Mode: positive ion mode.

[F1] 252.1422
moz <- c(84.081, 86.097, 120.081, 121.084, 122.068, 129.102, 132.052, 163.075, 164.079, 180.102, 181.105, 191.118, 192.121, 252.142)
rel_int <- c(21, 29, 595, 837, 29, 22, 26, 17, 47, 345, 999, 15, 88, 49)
The ion is C13H19N2O3+. The selected precursor is its M+1 isotope peak. RT 214 s.

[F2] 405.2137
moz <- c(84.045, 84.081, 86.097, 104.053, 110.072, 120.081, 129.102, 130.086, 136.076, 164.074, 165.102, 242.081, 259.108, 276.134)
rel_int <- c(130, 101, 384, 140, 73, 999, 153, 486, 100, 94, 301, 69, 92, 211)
Small ions: 165.102 C9H13N2O+, 136.076 C8H10NO+, 130.086 C6H12NO2+, 129.102 C6H13N2O+, 120.081 C8H10N+, 110.072 C5H8N3+, 86.097 C5H12N+, 84.081 C5H10N+, 84.045 C4H6NO+. No formula scored well. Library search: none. RT 220 s.

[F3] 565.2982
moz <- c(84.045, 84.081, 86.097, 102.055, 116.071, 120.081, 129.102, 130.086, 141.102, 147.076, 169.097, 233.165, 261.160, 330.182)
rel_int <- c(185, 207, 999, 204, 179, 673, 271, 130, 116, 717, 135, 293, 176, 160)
Small ions: 169.097 C8H13N2O2+, 147.076 C5H11N2O3+, 141.102 C7H13N2O+, 130.086 C6H12NO2+, 129.102 C6H13N2O+, 120.081 C8H10N+, 116.071 C5H10NO2+, 102.055 C4H8NO2+, 86.097 C5H12N+, 84.081 C5H10N+, 84.045 C4H6NO+. Formula candidates: C26H41N6O8+ (score 0.10, explains 100%). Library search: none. RT 225 s.

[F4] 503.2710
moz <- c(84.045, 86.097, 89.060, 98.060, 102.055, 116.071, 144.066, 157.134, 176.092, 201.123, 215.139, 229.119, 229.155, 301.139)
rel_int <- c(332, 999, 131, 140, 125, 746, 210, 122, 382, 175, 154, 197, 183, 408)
Small ions: 157.134 C8H17N2O+, 144.066 C6H10NO3+, 116.071 C5H10NO2+, 102.055 C4H8NO2+, 98.060 C5H8NO+, 89.060 C4H9O2+, 86.097 C5H12N+, 84.045 C4H6NO+. Formula candidates: C22H39N4O9+ (score 0.22, explains 100%). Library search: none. RT 252 s.

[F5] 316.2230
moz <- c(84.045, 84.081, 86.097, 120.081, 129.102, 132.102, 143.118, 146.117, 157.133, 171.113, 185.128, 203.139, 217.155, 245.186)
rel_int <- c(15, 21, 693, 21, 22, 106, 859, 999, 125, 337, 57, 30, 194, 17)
assignment <- c(NA, NA, "C5H12N+", NA, NA, "C6H14NO2+", "C7H15N2O+", "C7H16NO2+", "C8H17N2O+", "C8H15N2O2+", "C9H17N2O2+", NA, "C10H21N2O3+ (loss of C5H9NO)", NA)
Likely formula C15H29N3O4 ([M+H]+, ion C15H30N3O4+). This scan alone may not settle the call. RT 255 s.
Chance of each structure for C15H29N3O4 [M+H]+: Leu-Ala-Leu, CC(C)CC(N)C(=O)NC(C)C(=O)NC(CC(C)C)C(=O)O (11%); none of these (89%)

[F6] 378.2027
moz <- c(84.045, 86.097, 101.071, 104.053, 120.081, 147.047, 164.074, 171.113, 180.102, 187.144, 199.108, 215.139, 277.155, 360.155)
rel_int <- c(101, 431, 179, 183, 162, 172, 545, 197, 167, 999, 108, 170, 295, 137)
Small ions: 171.113 C8H15N2O2+, 120.081 C8H10N+, 101.071 C4H9N2O+, 86.097 C5H12N+, 84.045 C4H6NO+. No formula scored well. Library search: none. RT 257 s.

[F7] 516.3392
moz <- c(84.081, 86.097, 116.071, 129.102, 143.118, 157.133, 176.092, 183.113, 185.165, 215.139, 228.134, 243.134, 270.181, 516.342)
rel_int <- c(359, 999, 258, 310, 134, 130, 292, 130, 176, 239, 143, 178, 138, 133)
assignment <- c("C5H10N+", "C5H12N+", "C5H10NO2+", "C6H13N2O+", "C7H15N2O+", "C8H17N2O+", "C7H14NO4+", "C9H15N2O2+", "C10H21N2O+", "C10H19N2O3+", "C10H18N3O3+", "C11H19N2O4+", "C13H24N3O3+", "C24H46N5O7+ (precursor)")
Tentative composition C24H46N5O7+. The call may need more than this one scan. RT 260 s.

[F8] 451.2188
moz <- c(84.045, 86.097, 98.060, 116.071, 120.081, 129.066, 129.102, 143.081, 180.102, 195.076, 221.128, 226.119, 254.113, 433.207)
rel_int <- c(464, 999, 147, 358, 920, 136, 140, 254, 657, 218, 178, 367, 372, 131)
assignment <- c("C4H6NO+", "C5H12N+", "C5H8NO+", "C5H10NO2+", "C8H10N+", "C5H9N2O2+", "C6H13N2O+", "C6H11N2O2+", "C10H14NO2+", "C9H11N2O3+", "C12H17N2O2+", "C10H16N3O3+", "C11H16N3O4+", NA)
Likely formula C21H30N4O7 ([M+H]+, ion C21H31N4O7+). RT 271 s.

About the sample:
Source given for the study: environmental samples
Instrument: Q Exactive
Extract: PPL solid-phase extraction
Method: positive mode
Material: seawater dissolved organic matter
Data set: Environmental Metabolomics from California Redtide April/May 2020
